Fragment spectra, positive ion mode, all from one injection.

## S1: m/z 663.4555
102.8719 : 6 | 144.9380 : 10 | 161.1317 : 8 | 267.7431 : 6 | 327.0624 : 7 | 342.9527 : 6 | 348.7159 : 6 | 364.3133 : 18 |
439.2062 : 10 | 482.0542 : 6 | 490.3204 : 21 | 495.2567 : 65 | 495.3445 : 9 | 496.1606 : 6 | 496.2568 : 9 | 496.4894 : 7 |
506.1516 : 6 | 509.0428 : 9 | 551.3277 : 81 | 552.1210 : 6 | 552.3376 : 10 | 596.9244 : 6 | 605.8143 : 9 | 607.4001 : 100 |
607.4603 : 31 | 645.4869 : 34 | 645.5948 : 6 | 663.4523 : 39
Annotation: The ion is C42H64O4P+. RT 378 s.

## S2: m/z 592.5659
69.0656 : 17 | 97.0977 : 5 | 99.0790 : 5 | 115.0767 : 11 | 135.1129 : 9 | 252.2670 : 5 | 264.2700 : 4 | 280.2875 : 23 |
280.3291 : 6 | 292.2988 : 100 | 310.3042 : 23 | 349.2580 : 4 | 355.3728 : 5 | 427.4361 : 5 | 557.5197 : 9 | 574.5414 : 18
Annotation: Ion C38H74NO3+, likely [M+H]+ of C38H73NO3; structure open. Likely class: Sphingolipids. RT 389 s.
Fragment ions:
292.2988 C20H38N+
252.2670 C17H34N+

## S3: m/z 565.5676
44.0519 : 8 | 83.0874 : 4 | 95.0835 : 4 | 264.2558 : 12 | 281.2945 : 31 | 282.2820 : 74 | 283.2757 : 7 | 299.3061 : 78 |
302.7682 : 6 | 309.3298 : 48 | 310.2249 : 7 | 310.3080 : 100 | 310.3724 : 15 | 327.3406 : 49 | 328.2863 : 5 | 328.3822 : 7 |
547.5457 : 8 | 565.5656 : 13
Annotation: Best ion formula, uncertain: C36H73N2O2+. The call may need more than this one scan. RT 405 s.
Fragment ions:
565.5656 C36H73N2O2+ (precursor)
310.3080 C20H40NO+
299.3061 C18H39N2O+
283.2757 C17H35N2O+
281.2945 C18H37N2+
Structure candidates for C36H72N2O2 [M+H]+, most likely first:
N-[2-(hexadecanoylamino)ethyl]octadecanamide, CCCCCCCCCCCCCCCCCC(=O)NCCNC(=O)CCCCCCCCCCCCCCC 28%
other 72%

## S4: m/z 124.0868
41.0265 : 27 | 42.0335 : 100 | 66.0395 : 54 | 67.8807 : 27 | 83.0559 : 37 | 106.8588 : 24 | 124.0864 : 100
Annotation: [M+H]+ of C6H9N3; best candidate, uncertain: 3,3'-Iminobispropanenitrile, N#CCCNCCC#N. RT 407 s.

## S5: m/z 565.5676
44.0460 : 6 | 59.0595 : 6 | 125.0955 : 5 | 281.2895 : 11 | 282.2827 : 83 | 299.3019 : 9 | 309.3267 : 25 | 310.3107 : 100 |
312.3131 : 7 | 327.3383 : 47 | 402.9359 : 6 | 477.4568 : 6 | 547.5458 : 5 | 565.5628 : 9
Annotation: Best ion formula, uncertain: C36H73N2O2+. The call may need more than this one scan. RT 414 s.
Fragment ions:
565.5628 C36H73N2O2+ (precursor)
327.3383 C20H43N2O+
310.3107 C20H40NO+
309.3267 C20H41N2+
125.0955 C8H13O+
59.0595 C2H7N2+
Structure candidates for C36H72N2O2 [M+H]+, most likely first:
N-[2-(hexadecanoylamino)ethyl]octadecanamide, CCCCCCCCCCCCCCCCCC(=O)NCCNC(=O)CCCCCCCCCCCCCCC 11%
CCCCCCCCCCCCCCCC(=O)NCCN(CC)C(=O)CCCCCCCCCCCCCCC (in silico) 5%
other 84%

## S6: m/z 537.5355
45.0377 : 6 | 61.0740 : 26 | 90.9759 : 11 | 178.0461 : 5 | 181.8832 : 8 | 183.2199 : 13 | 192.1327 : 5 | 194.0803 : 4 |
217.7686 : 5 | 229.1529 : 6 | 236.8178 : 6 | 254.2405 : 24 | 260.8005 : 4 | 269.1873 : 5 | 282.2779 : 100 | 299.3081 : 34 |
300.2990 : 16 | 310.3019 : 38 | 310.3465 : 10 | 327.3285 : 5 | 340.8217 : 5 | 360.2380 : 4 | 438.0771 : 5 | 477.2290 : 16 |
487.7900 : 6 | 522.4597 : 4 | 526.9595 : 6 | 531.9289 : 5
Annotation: Ion C34H69N2O2+, likely [M+H]+ of C34H68N2O2; structure open. RT 414 s.

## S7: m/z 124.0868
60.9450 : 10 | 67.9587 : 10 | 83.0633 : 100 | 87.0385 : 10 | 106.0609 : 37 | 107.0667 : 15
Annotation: Best ion formula, uncertain: C6H10N3+. This scan alone may not settle the call. Some main peaks are unassigned, so the spectrum may be mixed. RT 416 s.

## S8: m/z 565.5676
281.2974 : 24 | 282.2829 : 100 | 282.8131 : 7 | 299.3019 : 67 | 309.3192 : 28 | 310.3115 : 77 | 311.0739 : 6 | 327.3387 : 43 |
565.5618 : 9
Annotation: Best ion formula, uncertain: C36H73N2O2+. The call may need more than this one scan. Some main peaks are unassigned, so the spectrum may be mixed. RT 422 s.

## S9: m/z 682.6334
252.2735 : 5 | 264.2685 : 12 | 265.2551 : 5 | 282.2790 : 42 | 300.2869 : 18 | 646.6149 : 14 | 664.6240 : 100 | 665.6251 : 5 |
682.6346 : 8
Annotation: A weak lead: Cer 42:1;O4, C42H83NO5, [M+H]+. This scan alone may not settle the call. RT 425 s.
Fragment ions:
682.6346 C42H84NO5+ (precursor)
664.6240 C42H82NO4+ loss of H2O
646.6149 C42H80NO3+ loss of 2 H2O
282.2790 C18H36NO+
264.2685 C18H34N+

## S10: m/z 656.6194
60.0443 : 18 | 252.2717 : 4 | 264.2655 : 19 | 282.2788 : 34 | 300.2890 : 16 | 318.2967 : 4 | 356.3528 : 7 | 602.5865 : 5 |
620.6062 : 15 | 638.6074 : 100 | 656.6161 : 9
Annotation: Ion C40H82NO5+, likely [M+H]+ of C40H81NO5; structure open. Likely class: Sphingolipids. RT 425 s.
Fragment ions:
656.6161 C40H82NO5+ (precursor)
638.6074 C40H80NO4+ loss of H2O
602.5865 C40H76NO2+ loss of 3 H2O
356.3528 C22H46NO2+
300.2890 C18H38NO2+
282.2788 C18H36NO+
60.0443 C2H6NO+

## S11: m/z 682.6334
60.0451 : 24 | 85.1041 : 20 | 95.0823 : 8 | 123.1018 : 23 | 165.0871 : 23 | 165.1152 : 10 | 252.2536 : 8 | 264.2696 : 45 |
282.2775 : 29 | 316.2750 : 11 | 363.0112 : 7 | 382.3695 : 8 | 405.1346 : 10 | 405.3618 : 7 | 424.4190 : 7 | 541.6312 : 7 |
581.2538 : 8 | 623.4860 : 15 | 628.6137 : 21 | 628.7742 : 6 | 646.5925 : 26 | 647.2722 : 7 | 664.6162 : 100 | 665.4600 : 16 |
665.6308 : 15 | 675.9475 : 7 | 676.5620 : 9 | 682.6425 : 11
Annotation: Best ion formula, uncertain: C42H84NO5+. RT 433 s.

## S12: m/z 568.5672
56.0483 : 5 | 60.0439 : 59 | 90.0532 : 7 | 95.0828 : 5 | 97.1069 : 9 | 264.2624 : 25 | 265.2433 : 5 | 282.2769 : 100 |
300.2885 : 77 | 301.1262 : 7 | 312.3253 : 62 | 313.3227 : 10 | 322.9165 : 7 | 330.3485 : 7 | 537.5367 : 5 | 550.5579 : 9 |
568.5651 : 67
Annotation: Best ion formula, uncertain: C36H74NO3+. RT 436 s.
Fragment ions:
568.5651 C36H74NO3+ (precursor)
550.5579 C36H72NO2+ loss of H2O
312.3253 C20H42NO+
300.2885 C18H38NO2+
282.2769 C18H36NO+
60.0439 C2H6NO+
56.0483 C3H6N+

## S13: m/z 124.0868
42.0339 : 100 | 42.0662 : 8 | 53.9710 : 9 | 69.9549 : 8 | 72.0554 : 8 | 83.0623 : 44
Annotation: The ion is C6H10N3+. This scan alone may not settle the call. RT 438 s.
Fragment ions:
42.0339 C2H4N+ loss of C4H6N2

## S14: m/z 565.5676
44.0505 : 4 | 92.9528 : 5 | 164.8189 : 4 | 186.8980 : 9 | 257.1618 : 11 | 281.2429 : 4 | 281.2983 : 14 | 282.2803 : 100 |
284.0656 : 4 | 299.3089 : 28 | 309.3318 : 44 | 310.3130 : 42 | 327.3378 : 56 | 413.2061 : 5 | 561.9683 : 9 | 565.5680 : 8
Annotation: Best ion formula, uncertain: C36H73N2O2+. The call may need more than this one scan. RT 439 s.
Fragment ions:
565.5680 C36H73N2O2+ (precursor)
327.3378 C20H43N2O+
282.2803 C18H36NO+
44.0505 C2H6N+
Structure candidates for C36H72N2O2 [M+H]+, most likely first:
N-[2-(hexadecanoylamino)ethyl]octadecanamide, CCCCCCCCCCCCCCCCCC(=O)NCCNC(=O)CCCCCCCCCCCCCCC 11%
CCCCCCCCCCCCCCCC(=O)NCCN(CC)C(=O)CCCCCCCCCCCCCCC (in silico) 5%
other 84%

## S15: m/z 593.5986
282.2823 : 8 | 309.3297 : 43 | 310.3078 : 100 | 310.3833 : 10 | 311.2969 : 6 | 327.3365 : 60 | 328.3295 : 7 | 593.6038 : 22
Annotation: [M+H]+ of C38H76N2O2; probably CCCCCCCCCCCCCCCCCC(=O)NCCNC(=O)CCCCCCCCCCCCCCCCC or a near isomer. Likely class: Fatty Acyls. This scan alone may not settle the call. RT 447 s.
Fragment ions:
327.3365 C20H43N2O+
310.3078 C20H40NO+
Structure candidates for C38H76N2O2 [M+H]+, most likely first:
CCCCCCCCCCCCCCCCCC(=O)NCCNC(=O)CCCCCCCCCCCCCCCCC 70%
other 30%

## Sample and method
Organism or sample type: Canis lupus familiaris
Run details: method: LC-QTOF CSH column, positive mode, MS/MS; material: colon contents (pooled)
Project: Metabolomics Workbench ST000328 - GNPS - Primary metabolites at different points along dog gastrointestinal tract (CSH chromatography)
